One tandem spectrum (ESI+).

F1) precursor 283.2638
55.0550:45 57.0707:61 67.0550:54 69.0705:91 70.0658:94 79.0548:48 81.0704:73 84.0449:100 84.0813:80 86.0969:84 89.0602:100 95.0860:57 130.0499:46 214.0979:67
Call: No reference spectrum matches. No confident formula. Low-mass fragments fit 95.0860 C7H11+, 89.0602 C4H9O2+, 81.0704 C6H9+, 79.0548 C6H7+, 70.0658 C4H8N+, 69.0705 C5H9+, 67.0550 C5H7+, 57.0707 C4H9+, 55.0550 C4H7+. Possible markers: 89.0602 (polyethylene glycol unit), 70.0658 (proline immonium). Observed at 2.1 min.

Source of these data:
Species: Mus musculus
Acquired on: Q Exactive
Extract: methanol-water (1:1)
Material: heart slices
Method: C8 column, positive mode, Q Exactive
Latitude and longitude as deposited: 35.19 N, 97.44 W
Data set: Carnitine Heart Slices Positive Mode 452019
